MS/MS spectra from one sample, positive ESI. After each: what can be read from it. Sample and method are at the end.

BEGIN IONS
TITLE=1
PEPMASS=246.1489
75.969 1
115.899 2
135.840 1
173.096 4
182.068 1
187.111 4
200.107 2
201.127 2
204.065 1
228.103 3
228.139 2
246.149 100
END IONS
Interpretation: Ion C15H20NO2+, likely [M+H]+ of C15H19NO2; structure open. Eluted at 3.7 min.
Possible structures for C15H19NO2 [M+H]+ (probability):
- 0.37 Tasimelteon, CCC(=O)NCC1CC1c1cccc2c1CCO2
- 0.63 other
Assigned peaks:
- m/z 173.096 C12H13O+ loss of C3H7NO
- m/z 187.111 C13H15O+ loss of C2H5NO
- m/z 200.107 C13H14NO+ loss of C2H6O
- m/z 201.127 C14H17O+ loss of CH3NO
- m/z 228.139 C15H18NO+ loss of H2O
- m/z 246.149 precursor

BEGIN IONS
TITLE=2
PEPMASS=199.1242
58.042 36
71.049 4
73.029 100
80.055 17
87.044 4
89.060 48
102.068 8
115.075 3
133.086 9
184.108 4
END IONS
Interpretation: No confident formula. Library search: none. Eluted at 3.1 min.

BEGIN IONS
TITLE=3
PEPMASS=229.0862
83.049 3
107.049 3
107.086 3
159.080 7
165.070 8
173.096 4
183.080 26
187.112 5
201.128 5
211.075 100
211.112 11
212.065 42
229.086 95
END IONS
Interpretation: Ion C14H13O3+, likely [M+H]+ of C14H12O3; structure open. Eluted at 4.6 min.
Possible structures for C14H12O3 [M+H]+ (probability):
- 0.16 Resveratrol, Oc1ccc(C=Cc2cc(O)cc(O)c2)cc1
- 0.03 2,4,7-trihydroxy-9,10-dihydrophenanthrene, Oc1ccc2c(c1)CCc1cc(O)cc(O)c1-2
- 0.81 other
Assigned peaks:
- m/z 159.080 C11H11O+ loss of C3H2O2
- m/z 165.070 C13H9+ loss of CH2O2 + H2O
- m/z 173.096 C12H13O+ loss of C2O2
- m/z 183.080 C13H11O+ loss of CH2O2
- m/z 211.075 C14H11O2+ loss of H2O
- m/z 229.086 precursor

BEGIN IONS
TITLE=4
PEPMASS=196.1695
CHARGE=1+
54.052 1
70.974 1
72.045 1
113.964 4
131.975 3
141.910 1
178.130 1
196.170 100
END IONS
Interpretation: Ion C12H22NO+, likely [M+H]+ of C12H21NO; structure open. Eluted at 4.2 min.

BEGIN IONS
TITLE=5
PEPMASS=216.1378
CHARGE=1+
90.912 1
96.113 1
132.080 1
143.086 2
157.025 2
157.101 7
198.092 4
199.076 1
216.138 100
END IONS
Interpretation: Low-mass fragments fit 157.101 C12H13+, 143.086 C11H11+, 132.080 C9H10N+. No confident formula. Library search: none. Eluted at 4.3 min.

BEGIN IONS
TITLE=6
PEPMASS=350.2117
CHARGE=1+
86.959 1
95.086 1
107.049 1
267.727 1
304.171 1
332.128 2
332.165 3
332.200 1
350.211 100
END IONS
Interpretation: Tentative composition C23H28NO2+. Eluted at 4.2 min.

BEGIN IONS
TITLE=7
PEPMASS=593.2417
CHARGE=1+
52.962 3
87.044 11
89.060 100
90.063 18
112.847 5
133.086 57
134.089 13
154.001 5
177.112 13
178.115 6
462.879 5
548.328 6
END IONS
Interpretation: Low-mass fragments fit 133.086 C6H13O3+, 89.060 C4H9O2+, 87.044 C4H7O2+. Possible markers: 133.086 (polyethylene glycol unit), 89.060 (polyethylene glycol unit). No confident formula. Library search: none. Eluted at 2.9 min.

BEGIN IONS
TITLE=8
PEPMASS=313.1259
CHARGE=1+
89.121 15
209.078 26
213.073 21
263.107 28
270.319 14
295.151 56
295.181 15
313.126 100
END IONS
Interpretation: Tentative composition C13H22NaO7+. This scan alone may not settle the call. Eluted at 3.8 min.

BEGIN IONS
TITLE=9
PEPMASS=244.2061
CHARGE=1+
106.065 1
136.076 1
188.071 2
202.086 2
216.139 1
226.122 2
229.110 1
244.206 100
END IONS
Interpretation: Tentative composition C17H26N+. Eluted at 4.2 min.

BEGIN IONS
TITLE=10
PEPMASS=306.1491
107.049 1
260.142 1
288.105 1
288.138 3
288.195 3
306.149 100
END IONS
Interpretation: Tentative composition C20H20NO2+. Eluted at 3.6 min.

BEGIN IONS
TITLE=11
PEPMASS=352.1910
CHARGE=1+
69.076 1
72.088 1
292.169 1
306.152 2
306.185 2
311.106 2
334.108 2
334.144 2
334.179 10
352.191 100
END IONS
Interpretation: Tentative composition C22H26NO3+. Eluted at 3.8 min.

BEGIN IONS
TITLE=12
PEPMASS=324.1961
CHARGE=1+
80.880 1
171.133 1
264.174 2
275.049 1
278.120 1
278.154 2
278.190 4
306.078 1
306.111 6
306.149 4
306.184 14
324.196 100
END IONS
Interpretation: Tentative composition C21H26NO2+. Eluted at 4.4 min.

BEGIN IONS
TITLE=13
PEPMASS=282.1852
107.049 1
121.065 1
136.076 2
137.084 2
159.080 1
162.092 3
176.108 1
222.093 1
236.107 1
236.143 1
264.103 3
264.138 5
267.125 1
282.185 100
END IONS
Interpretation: Tentative composition C19H24NO+. Eluted at 4.3 min.

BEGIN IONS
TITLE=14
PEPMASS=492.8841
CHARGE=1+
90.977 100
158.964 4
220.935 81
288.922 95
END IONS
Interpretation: Likely inorganic or metal-containing ion. Eluted at 0.3 min.

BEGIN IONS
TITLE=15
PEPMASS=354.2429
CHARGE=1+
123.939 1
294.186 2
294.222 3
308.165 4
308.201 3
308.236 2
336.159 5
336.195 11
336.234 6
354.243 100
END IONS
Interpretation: Tentative composition C23H32NO2+. Eluted at 4.4 min.

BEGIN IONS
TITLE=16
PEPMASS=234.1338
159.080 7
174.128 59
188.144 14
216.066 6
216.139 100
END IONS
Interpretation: Tentative composition C10H20NO5+. This ion alone may not settle the call. Eluted at 2.8 min.

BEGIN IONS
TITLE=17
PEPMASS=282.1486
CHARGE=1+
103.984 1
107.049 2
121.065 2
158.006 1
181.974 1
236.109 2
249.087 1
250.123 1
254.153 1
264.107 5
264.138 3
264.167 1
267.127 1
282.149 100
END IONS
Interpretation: Tentative composition C18H20NO2+. This scan alone may not settle the call. Eluted at 4.5 min.

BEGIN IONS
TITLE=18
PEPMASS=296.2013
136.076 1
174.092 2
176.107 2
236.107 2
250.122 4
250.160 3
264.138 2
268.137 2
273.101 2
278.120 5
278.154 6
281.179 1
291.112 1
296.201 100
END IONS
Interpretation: Mass differences fit C2H6O to 250.160. Low-mass fragments fit 136.076 C8H10NO+. Possible markers: 136.076 (tyrosine immonium). No confident formula. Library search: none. Eluted at 4.6 min.

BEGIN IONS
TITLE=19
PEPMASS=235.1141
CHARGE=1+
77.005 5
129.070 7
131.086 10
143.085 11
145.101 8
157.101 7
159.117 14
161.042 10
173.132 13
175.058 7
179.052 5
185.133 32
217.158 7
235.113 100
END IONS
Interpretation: Mass differences fit C4H8 to 179.052. Low-mass fragments fit 173.132 C13H17+, 159.117 C12H15+, 157.101 C12H13+, 145.101 C11H13+, 143.085 C11H11+, 131.086 C10H11+, 129.070 C10H9+. No confident formula. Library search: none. Eluted at 4.5 min.

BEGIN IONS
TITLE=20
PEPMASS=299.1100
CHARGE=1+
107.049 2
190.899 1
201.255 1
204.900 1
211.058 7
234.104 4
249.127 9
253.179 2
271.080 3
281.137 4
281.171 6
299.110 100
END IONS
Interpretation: Tentative composition C12H20NaO7+. Eluted at 4.0 min.

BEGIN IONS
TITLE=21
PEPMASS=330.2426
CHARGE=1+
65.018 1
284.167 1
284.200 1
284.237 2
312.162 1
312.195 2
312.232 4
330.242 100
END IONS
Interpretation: Tentative composition C21H32NO2+. Eluted at 4.3 min.

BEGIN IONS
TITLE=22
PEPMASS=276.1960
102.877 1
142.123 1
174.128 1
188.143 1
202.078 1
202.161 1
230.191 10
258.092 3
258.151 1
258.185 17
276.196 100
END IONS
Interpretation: Ion C17H26NO2+, likely [M+H]+ of C17H25NO2; structure open. Eluted at 3.4 min.
Assigned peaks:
- m/z 174.128 C12H16N+
- m/z 230.191 C16H24N+ loss of CH2O2
- m/z 258.185 C17H24NO+ loss of H2O
- m/z 276.196 precursor

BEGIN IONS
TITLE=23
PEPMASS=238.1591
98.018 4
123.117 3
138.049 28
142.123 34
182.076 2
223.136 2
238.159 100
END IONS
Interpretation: No confident formula. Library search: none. Eluted at 3.9 min.

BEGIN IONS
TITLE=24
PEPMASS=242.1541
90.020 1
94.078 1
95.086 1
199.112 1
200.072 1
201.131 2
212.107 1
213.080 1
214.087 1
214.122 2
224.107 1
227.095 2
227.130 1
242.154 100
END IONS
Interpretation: Tentative composition C16H20NO+. Eluted at 4.3 min.

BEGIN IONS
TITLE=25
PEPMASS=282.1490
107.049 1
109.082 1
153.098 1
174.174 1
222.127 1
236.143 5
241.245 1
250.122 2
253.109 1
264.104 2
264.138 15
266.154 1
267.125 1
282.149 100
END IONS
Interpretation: Ion C18H20NO2+, likely [M+H]+ of C18H19NO2; structure open. Eluted at 3.7 min.
Possible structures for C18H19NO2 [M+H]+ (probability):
- 0.18 isbogrel, O=C(O)CCCCC=C(c1ccccc1)c1cccnc1
- 0.12 CC12CC(=O)C3=C(CCCC3=O)N1CCc1ccccc12
- 0.70 other
Assigned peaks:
- m/z 222.127 C16H16N+ loss of C2H4O2
- m/z 236.143 C17H18N+ loss of CH2O2
- m/z 250.122 C17H16NO+ loss of CH4O
- m/z 264.138 C18H18NO+ loss of H2O
- m/z 282.149 precursor

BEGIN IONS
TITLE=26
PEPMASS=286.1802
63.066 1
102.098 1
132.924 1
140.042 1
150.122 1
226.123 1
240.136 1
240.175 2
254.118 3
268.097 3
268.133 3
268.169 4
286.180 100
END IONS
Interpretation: Tentative composition C18H24NO2+. Eluted at 3.5 min.

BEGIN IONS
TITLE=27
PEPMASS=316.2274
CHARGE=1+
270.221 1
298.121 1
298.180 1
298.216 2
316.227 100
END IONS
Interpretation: Composition C20H30NO2+; not identified further. Eluted at 4.0 min.

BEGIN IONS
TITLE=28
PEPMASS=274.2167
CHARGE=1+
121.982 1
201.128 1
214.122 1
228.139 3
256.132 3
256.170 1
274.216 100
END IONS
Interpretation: Tentative composition C18H28NO+. This ion alone may not settle the call. Eluted at 4.4 min.

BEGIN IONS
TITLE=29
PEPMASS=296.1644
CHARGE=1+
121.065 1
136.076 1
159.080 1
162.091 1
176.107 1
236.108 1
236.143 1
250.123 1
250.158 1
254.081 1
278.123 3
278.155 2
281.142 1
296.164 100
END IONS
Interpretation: Composition C19H22NO2+; not identified further. Eluted at 4.5 min.
Possible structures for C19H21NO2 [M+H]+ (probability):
- 0.17 CC12C=CC(=O)C=C1C1(C)C=C(C#N)C(=O)C(C)(C)C1CC2
- 0.05 CC1=CC2(C)CCC3C(C)C(=O)C(C#N)=CC3(C)C2=CC1=O
- 0.05 CC1C(=O)CCC2(C)C3=CC(=O)CCC3(C#CC#N)CCC12
- 0.03 CC12C=C(C#N)C(=O)C=C1C1(C)C=CC(=O)C(C)(C)C1CC2
- 0.70 other
Assigned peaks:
- m/z 121.065 C8H9O+
- m/z 136.076 C8H10NO+
- m/z 159.080 C11H11O+
- m/z 162.091 C10H12NO+
- m/z 176.107 C11H14NO+
- m/z 236.143 C17H18N+ loss of C2H4O2
- m/z 250.123 C17H16NO+ loss of C2H6O
- m/z 278.155 C19H20NO+ loss of H2O
- m/z 281.142 C18H19NO2+•
- m/z 296.164 precursor

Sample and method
Source given for the study: environmental samples
Mass spectrometer: Q Exactive
Preparation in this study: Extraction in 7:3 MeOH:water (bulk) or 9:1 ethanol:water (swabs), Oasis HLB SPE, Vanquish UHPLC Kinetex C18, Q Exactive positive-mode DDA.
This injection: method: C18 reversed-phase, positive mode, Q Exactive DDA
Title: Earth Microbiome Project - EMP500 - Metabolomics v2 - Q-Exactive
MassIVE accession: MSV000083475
